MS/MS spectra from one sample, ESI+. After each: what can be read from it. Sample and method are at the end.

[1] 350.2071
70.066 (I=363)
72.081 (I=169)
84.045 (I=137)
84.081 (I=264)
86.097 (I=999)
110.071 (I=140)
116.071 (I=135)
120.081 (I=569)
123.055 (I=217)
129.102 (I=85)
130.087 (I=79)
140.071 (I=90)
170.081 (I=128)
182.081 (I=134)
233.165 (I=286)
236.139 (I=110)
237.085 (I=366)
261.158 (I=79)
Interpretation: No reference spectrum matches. No confident formula. By mass alone: 120.081 C8H10N+, 116.071 C5H10NO2+, 86.097 C5H12N+, 84.081 C5H10N+, 84.045 C4H6NO+, 72.081 C4H10N+, 70.066 C4H8N+. Observed at 2.0 min.

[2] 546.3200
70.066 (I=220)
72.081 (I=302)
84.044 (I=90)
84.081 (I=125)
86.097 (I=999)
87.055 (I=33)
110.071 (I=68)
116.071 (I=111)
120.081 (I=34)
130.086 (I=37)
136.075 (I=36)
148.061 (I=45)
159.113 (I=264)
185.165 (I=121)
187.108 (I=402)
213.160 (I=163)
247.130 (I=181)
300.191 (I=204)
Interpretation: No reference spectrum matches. No confident formula. By mass alone: 116.071 C5H10NO2+, 86.097 C5H12N+, 84.081 C5H10N+, 84.044 C4H6NO+, 72.081 C4H10N+, 70.066 C4H8N+. Observed at 1.9 min.

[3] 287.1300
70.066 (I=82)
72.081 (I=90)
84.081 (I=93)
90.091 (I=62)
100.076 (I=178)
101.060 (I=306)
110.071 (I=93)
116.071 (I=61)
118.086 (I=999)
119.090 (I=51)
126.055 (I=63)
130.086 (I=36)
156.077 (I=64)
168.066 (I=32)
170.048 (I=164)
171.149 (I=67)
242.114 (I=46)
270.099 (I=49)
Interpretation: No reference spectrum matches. No confident formula. By mass alone: 84.081 C5H10N+, 72.081 C4H10N+, 70.066 C4H8N+. Observed at 0.3 min.

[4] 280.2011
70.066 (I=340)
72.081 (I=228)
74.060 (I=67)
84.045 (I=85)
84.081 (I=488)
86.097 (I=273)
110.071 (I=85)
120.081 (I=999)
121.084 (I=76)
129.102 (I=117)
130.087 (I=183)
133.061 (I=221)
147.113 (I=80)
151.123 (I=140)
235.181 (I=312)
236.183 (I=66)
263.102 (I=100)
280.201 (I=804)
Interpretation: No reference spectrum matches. Tentative formulas, best first: C15H26N3O2+ (87% of fragment height). Precursor loses CH3NO to 235.181. By mass alone: 151.123 C9H15N2+, 120.081 C8H10N+, 86.097 C5H12N+, 84.081 C5H10N+, 84.045 C4H6NO+, 74.060 C3H8NO+, 72.081 C4H10N+, 70.066 C4H8N+. Observed at 0.4 min.

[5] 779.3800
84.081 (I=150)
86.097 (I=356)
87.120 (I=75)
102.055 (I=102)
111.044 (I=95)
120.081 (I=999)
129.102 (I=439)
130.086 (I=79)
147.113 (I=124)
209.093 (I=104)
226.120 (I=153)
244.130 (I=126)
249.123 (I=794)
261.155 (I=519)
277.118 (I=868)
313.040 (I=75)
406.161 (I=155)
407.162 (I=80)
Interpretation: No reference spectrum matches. No confident formula. By mass alone: 120.081 C8H10N+, 102.055 C4H8NO2+, 86.097 C5H12N+, 84.081 C5H10N+. Observed at 1.6 min.

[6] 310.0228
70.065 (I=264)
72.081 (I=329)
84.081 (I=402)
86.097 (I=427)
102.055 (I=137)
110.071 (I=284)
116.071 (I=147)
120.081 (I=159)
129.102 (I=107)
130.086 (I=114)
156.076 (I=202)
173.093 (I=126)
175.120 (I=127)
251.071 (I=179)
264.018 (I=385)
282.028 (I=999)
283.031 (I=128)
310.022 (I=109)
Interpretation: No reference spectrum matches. No confident formula. Precursor loses CO to 282.028, CH2O2 to 264.018. By mass alone: 116.071 C5H10NO2+, 102.055 C4H8NO2+, 86.097 C5H12N+, 84.081 C5H10N+, 72.081 C4H10N+, 70.065 C4H8N+. Observed at 1.5 min.

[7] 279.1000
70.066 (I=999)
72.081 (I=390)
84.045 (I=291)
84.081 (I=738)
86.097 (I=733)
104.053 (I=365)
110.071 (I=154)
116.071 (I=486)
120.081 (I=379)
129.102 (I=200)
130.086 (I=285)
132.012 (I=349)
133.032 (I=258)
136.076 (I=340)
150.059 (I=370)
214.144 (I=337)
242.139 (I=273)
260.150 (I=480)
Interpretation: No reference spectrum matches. Tentative formulas, best first: C10H19N2O5S+ (79% of fragment height). Precursor loses C5H7NO3 to 150.059. By mass alone: 120.081 C8H10N+, 116.071 C5H10NO2+, 86.097 C5H12N+, 84.081 C5H10N+, 84.045 C4H6NO+, 72.081 C4H10N+, 70.066 C4H8N+. Observed at 0.5 min.

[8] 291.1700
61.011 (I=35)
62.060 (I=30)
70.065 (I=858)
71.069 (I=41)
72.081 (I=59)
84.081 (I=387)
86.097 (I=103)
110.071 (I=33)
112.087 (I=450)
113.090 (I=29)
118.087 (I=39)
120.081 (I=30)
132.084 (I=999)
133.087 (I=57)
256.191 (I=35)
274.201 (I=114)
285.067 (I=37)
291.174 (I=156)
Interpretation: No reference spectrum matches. No confident formula. By mass alone: 86.097 C5H12N+, 84.081 C5H10N+, 72.081 C4H10N+, 70.065 C4H8N+. Observed at 1.8 min.

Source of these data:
Organism or sample type: Mus musculus
Mass spectrometer: Q Exactive
Preparation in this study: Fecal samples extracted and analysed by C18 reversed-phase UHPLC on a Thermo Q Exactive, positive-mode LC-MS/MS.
Method: C18 RP UHPLC, Q Exactive, positive mode
Treatment: control (no sleep disruption)
Strain: C57BL/6N
Material: feces
Time: day 2 of sleep disruption
Medium: regular chow diet
Latitude and longitude as deposited: 42.06 N, 87.67 W
Dataset: ONR MouseStudy
